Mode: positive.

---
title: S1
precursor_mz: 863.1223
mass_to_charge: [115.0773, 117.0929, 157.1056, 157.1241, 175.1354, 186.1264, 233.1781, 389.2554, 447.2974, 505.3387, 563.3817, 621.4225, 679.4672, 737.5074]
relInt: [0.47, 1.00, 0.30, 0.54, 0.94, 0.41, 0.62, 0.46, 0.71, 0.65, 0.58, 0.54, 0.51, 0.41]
Fragments with one fitting formula: 157.1241 C9H17O2+. Elutes at 10.3 min.

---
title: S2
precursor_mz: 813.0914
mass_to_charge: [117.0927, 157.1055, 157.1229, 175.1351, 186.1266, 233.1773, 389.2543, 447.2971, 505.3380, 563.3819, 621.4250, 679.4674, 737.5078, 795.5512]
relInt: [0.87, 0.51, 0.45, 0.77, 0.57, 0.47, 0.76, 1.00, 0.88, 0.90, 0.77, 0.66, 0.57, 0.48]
Fragments with one fitting formula: 117.0927 C6H13O2+. Elutes at 9.8 min.

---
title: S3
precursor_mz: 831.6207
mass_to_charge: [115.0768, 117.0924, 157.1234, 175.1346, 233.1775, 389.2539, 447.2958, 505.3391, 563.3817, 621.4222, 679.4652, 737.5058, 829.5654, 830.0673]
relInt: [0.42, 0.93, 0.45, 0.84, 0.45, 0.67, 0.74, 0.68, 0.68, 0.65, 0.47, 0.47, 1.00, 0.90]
Unknown. Elutes at 10.1 min.

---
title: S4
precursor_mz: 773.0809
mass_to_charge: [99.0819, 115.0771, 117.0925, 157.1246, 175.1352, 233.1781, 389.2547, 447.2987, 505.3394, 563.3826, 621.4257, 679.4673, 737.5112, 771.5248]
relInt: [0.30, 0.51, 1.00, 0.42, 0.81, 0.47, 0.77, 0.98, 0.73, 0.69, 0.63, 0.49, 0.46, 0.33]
Fragments with one fitting formula: 117.0925 C6H13O2+, 115.0771 C6H11O2+. Elutes at 9.7 min.

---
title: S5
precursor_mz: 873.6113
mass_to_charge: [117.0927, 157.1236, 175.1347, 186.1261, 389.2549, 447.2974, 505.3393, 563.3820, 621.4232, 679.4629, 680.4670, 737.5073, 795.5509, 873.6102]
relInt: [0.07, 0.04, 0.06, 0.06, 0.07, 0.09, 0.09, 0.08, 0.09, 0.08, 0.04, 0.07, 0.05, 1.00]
Fragments with one fitting formula: 117.0927 C6H13O2+. Elutes at 10.3 min.

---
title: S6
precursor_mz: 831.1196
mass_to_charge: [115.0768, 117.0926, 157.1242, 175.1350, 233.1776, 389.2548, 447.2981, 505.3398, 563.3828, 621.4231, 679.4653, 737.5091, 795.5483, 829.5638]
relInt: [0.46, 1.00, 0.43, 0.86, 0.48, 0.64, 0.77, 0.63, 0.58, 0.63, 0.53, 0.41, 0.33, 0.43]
Fragments with one fitting formula: 117.0926 C6H13O2+. Elutes at 10.1 min.

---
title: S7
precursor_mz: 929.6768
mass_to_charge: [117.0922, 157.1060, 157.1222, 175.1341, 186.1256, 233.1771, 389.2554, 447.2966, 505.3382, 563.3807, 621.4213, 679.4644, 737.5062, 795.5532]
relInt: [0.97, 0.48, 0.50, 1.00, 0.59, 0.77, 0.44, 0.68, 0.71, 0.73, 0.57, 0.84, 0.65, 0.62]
Unknown. Elutes at 10.8 min.

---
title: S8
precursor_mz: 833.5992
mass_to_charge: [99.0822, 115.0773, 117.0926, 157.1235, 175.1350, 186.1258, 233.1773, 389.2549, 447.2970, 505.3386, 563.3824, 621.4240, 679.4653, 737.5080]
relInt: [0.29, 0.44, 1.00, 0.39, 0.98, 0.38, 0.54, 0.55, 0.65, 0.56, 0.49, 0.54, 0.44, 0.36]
Fragments with one fitting formula: 117.0926 C6H13O2+, 99.0822 C6H11O+. Elutes at 10.0 min.

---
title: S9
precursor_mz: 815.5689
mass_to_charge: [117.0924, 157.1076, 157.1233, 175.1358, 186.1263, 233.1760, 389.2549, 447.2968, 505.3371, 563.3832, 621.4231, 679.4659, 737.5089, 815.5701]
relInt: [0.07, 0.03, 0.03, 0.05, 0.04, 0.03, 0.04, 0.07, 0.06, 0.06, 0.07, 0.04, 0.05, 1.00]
No annotation. Elutes at 9.8 min.

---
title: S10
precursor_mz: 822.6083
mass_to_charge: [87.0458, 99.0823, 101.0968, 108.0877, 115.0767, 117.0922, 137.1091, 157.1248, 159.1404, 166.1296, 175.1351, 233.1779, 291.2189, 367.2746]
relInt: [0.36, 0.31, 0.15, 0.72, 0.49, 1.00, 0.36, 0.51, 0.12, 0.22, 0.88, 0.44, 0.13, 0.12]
Fragments with one fitting formula: 137.1091 C8H13N2+, 99.0823 C6H11O+, 87.0458 C4H7O2+. Elutes at 10.1 min.

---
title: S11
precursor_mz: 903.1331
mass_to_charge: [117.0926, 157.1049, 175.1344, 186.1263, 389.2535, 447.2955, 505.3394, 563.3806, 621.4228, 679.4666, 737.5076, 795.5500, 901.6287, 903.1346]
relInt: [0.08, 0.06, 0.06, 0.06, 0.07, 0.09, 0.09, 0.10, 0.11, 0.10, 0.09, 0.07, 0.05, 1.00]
Fragments with one fitting formula: 117.0926 C6H13O2+. Elutes at 10.5 min.

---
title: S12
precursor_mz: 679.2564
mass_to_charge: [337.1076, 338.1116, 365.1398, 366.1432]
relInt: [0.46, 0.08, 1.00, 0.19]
Tentative formulas, best first: C33H43O15+ (96% of fragment height). Elutes at 10.0 min.

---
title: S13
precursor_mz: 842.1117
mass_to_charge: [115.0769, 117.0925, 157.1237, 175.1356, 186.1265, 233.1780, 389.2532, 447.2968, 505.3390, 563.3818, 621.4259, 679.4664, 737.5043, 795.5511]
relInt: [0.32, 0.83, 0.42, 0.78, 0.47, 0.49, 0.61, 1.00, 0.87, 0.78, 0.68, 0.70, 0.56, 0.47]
Fragments with one fitting formula: 117.0925 C6H13O2+, 115.0769 C6H11O2+. Elutes at 10.0 min.

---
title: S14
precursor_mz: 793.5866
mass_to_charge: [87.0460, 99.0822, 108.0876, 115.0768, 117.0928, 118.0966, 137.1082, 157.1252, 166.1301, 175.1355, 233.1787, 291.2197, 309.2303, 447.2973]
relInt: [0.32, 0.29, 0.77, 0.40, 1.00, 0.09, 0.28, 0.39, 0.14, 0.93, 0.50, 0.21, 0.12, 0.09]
Fragments with one fitting formula: 137.1082 C8H13N2+, 117.0928 C6H13O2+, 115.0768 C6H11O2+, 99.0822 C6H11O+. Elutes at 9.8 min.

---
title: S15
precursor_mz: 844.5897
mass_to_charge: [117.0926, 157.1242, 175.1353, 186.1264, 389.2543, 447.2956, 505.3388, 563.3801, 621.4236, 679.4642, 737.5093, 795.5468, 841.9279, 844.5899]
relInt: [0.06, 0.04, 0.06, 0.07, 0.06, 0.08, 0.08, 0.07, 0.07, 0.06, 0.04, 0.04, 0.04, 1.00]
Fragments with one fitting formula: 117.0926 C6H13O2+. Elutes at 10.0 min.

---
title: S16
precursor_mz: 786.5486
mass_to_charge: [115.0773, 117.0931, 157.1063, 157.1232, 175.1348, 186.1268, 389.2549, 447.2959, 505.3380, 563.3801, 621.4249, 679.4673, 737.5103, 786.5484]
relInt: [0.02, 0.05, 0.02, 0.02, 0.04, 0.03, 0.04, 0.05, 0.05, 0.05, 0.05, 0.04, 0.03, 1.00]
Tentatively the lipid PC O-36:6 (C44H78NO7P, [M+Na]+). This ion alone may not settle the call. (p = 0.51). Elutes at 9.7 min.
Peak formulas, by exact mass: 157.1232 = C9H17O2+; 786.5484 = precursor

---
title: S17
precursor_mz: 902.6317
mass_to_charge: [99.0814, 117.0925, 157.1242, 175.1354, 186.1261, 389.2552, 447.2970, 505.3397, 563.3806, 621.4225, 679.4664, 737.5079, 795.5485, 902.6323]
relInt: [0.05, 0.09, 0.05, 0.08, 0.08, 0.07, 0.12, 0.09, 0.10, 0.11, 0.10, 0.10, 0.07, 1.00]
Fragments with one fitting formula: 117.0925 C6H13O2+. Elutes at 10.5 min.

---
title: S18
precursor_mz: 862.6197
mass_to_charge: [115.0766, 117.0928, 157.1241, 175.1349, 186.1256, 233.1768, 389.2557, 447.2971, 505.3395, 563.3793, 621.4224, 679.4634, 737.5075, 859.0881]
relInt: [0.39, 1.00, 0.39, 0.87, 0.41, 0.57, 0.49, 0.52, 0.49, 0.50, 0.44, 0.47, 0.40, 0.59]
Fragments with one fitting formula: 157.1241 C9H17O2+, 117.0928 C6H13O2+. Elutes at 10.3 min.

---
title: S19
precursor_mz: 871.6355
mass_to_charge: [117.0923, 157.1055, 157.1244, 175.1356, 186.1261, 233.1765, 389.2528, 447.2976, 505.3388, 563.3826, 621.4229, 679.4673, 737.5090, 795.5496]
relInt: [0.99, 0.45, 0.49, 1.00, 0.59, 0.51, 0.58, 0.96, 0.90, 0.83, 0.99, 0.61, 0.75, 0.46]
No annotation. Elutes at 10.3 min.

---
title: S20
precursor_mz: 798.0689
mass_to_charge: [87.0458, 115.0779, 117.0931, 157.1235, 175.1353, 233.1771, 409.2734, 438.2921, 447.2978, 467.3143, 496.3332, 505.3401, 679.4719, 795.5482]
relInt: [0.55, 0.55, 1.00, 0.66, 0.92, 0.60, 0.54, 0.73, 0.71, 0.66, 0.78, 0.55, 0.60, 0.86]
Fragments with one fitting formula: 87.0458 C4H7O2+. Elutes at 10.0 min.

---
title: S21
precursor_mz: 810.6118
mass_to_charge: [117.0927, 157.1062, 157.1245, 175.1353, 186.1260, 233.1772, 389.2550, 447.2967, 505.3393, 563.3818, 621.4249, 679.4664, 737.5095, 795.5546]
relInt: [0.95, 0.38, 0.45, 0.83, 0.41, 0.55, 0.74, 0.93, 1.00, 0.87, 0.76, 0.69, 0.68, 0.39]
Composition C46H85NO8P+; not identified further. A better scan would help confirm this. (p = 0.91). Elutes at 9.9 min.
Peak formulas, by exact mass: 117.0927 = C6H13O2+; 186.1260 = C13H16N+; 563.3818 = C33H56O5P+; 621.4249 = C36H62O6P+; 679.4664 = C39H68O7P+; 737.5095 = C42H74O8P+

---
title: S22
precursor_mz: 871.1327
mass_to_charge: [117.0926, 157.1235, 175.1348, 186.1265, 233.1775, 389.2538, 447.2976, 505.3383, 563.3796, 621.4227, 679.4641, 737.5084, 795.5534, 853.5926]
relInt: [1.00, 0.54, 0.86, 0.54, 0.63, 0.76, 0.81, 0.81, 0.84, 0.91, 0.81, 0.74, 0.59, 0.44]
Fragments with one fitting formula: 117.0926 C6H13O2+. Elutes at 10.3 min.

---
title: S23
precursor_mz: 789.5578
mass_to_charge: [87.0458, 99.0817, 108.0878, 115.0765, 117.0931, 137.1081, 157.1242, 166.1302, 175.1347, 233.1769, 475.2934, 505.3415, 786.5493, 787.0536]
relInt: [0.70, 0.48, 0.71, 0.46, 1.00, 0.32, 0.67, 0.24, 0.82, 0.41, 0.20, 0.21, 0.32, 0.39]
Fragments with one fitting formula: 137.1081 C8H13N2+, 87.0458 C4H7O2+. Elutes at 9.9 min.

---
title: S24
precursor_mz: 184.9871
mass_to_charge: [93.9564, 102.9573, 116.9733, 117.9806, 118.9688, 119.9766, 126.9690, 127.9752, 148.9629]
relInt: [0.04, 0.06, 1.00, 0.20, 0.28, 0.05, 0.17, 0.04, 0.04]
Reads as inorganic or metal-containing ion. (p = 0.80). Elutes at 10.7 min.

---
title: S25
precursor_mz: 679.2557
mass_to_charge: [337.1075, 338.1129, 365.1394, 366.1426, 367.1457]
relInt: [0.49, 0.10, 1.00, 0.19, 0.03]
Tentative formulas, best first: C33H43O15+ (97% of fragment height). Elutes at 10.6 min.

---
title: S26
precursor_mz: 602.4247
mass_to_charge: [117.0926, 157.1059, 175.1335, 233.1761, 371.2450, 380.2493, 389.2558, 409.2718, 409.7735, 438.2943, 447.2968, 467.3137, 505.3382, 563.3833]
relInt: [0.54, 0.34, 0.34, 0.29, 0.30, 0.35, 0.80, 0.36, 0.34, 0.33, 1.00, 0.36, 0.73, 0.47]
Fragments with one fitting formula: 117.0926 C6H13O2+. Elutes at 10.6 min.

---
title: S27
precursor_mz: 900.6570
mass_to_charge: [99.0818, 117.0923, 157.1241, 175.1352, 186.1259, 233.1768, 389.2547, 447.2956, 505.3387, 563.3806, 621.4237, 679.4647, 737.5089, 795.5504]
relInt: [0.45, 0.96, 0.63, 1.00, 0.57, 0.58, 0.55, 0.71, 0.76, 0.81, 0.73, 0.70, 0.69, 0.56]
Fragments with one fitting formula: 157.1241 C9H17O2+. Elutes at 10.5 min.

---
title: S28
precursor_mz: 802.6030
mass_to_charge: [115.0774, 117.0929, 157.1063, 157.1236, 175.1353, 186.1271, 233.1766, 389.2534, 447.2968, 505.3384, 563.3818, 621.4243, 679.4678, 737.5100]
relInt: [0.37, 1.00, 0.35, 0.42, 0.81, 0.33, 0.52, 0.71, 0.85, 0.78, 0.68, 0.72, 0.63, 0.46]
No annotation. Elutes at 9.9 min.

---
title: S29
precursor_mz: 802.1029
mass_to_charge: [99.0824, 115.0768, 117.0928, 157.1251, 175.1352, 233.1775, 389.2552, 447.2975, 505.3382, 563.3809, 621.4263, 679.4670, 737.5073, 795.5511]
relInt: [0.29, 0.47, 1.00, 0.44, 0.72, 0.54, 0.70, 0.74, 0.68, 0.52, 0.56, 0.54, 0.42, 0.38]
Fragments with one fitting formula: 117.0928 C6H13O2+, 115.0768 C6H11O2+. Elutes at 9.8 min.

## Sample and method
Sample origin: Homo sapiens
MS platform: maXis
Preparation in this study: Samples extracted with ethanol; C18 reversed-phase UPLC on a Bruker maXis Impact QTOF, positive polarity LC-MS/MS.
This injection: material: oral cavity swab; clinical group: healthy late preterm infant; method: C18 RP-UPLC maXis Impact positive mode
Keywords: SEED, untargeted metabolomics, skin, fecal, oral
